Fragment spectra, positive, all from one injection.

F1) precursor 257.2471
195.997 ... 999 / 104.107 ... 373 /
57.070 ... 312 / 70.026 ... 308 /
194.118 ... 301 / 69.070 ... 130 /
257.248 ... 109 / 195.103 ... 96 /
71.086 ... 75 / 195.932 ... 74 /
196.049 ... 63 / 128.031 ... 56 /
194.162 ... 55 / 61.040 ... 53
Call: By mass alone: 71.086 C5H11+, 69.070 C5H9+, 57.070 C4H9+.

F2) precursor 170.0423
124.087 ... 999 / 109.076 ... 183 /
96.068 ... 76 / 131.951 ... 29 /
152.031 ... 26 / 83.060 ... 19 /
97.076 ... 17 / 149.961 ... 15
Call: Tentative composition C5H9NNaO4+. Some main peaks are unassigned, so the spectrum may be mixed.

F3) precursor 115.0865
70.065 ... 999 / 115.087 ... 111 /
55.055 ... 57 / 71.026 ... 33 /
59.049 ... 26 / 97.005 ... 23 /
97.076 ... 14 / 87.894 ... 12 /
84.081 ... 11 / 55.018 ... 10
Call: C5H11N2O+; most likely C5H10N2O as [M+H]+. No structure assigned. Class: Carboxylic acids and derivatives. Estimated probability 0.74.
Candidates, with the chance of each: 3-aminopiperidin-2-one, NC1CCCNC1=O as [M+H]+ (46%); Ornithine, NCCCC(N)C(=O)O as [M+H-H2O]+ (18%); none of these (36%)
Fragment ions: 55.055 = C4H7+; 70.065 = C4H8N+; 115.087 = C5H11N2O+ precursor

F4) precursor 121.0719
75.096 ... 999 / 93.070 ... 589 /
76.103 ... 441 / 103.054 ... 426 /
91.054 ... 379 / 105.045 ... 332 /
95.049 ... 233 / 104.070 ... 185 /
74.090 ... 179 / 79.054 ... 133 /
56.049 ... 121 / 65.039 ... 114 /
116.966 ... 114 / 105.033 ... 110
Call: By mass alone: 104.070 C4H10NO2+, 56.049 C3H6N+.

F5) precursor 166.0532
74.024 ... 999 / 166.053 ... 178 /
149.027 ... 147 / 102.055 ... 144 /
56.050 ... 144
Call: [M+H]+ of C5H11NO3S, probably Methionine sulfoxide, C[S+]([O-])CCC(N)C(=O)O. Estimated probability 0.85.
Candidates for C5H11NO3S [M+H]+, with the chance of each: Methionine sulfoxide, C[S+]([O-])CCC(N)C(=O)O (85%); none of these (15%)
Fragment ions: 56.050 = C3H6N+; 74.024 = C2H4NO2+; 102.055 = C4H8NO2+ (*CCC(N)C(=O)O); 149.027 = C5H9O3S+; 166.053 = C5H12NO3S+ precursor

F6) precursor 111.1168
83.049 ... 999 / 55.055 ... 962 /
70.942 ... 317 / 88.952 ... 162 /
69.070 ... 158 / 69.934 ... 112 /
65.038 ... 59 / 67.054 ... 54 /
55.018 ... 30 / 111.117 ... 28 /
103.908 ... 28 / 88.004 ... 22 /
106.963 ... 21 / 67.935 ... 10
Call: Ion formula C8H15+; adduct and structure open. Some main peaks are unassigned, so the spectrum may be mixed.

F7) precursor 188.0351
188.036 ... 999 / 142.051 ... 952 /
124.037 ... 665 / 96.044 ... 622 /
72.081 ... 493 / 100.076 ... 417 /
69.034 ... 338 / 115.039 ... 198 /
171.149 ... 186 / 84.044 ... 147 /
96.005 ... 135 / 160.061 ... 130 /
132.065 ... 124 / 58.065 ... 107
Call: Tentative composition C5H11NNaO3S+. Estimated probability 0.56.
Fragment ions: 58.065 = C3H8N+; 69.034 = C4H5O+; 72.081 = C4H10N+; 84.044 = C4H6NO+; 96.005 = C2H3NNaO2+; 96.044 = C5H6NO+; 100.076 = C5H10NO+; 115.039 = C5H7O3+; 124.037 = C4H7NNaO2+; 132.065 = C5H10NO3+; 188.036 = C5H11NNaO3S+ precursor

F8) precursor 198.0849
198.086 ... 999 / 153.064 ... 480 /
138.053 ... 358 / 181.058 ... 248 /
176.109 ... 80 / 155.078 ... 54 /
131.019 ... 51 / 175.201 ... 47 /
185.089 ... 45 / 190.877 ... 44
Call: [M+Na]+ of C6H13N3O3, probably Citrulline, NC(=O)NCCCC(N)C(=O)O. Class: Carboxylic acids and derivatives. Estimated probability 0.86.
Candidates for C6H13N3O3 [M+Na]+, with the chance of each: Citrulline, NC(=O)NCCCC(N)C(=O)O (86%); none of these (14%)
Fragment ions: 138.053 = C5H9NNaO2+; 153.064 = C5H10N2NaO2+; 155.078 = C5H12N2NaO2+; 181.058 = C6H10N2NaO3+; 198.086 = C6H13N3NaO3+ precursor

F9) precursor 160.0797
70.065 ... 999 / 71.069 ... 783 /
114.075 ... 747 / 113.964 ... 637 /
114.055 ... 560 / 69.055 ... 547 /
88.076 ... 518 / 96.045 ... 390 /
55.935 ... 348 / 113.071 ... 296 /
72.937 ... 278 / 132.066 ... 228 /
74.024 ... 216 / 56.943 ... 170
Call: Losses from the precursor: CH2O2 to 114.075. By mass alone: 88.076 C4H10NO+, 70.065 C4H8N+. Possible markers: 70.065 (proline immonium).

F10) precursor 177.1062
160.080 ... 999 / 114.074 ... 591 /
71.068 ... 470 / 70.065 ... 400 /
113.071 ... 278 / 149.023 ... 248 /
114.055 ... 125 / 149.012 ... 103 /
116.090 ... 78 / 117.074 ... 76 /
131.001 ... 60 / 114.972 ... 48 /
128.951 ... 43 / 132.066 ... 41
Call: Losses from the precursor: NH3 to 160.080. By mass alone: 70.065 C4H8N+. Possible markers: 70.065 (proline immonium).

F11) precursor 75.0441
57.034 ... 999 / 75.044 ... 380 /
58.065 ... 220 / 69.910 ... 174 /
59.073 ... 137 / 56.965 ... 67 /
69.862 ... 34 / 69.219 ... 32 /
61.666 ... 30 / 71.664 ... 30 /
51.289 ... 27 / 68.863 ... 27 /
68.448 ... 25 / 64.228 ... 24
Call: Tentative composition C3H7O2+. This spectrum alone may not be enough to confirm it. Estimated probability 0.82.
Candidates, with the chance of each: propionate, CCC(=O)O as [M+H]+ (21%); Reuterin, O=CCCO as [M+H]+ (9%); Hydroxyacetone, CC(=O)CO as [M+H]+ (8%); Glycerol, OCC(O)CO as [M+H-H2O]+ (3%); none of these (59%)
Fragment ions: 57.034 = C3H5O+; 75.044 = C3H7O2+ precursor

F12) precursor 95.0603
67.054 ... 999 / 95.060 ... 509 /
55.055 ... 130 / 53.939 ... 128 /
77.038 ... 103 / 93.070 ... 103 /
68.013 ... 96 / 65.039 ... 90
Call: C5H7N2+; most likely C5H6N2 as [M+H]+. No structure assigned.

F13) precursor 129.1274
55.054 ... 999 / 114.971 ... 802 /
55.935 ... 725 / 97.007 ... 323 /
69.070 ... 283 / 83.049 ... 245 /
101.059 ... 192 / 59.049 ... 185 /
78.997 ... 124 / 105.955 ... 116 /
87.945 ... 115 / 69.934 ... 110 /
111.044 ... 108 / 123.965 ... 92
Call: Ion formula C8H17O+; adduct and structure open. Some main peaks are unassigned, so the spectrum may be mixed.

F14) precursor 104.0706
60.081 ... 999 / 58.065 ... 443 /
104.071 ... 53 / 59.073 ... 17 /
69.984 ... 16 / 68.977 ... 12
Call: C4H10NO2+; most likely C4H9NO2 as [M+H]+. No structure assigned. Estimated probability 0.86.
Candidates, with the chance of each: 2-aminobutyric acid, CCC(N)C(=O)O as [M+H]+ (13%); N-Ethylglycine, CCNCC(=O)O as [M+H]+ (7%); carboxy(trimethyl)azanium, C[N+](C)(C)C(=O)O as [M]+ (5%); Dimethylglycine, CN(C)CC(=O)O as [M+H]+ (4%); N-Methyl-alanine, CNC(C)C(=O)O as [M+H]+ (3%); none of these (68%)
Fragment ions: 58.065 = C3H8N+; 60.081 = C3H10N+; 104.071 = C4H10NO2+ precursor

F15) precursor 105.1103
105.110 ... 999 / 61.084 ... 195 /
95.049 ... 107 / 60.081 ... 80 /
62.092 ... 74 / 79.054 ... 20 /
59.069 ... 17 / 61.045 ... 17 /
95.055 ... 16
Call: No annotation.
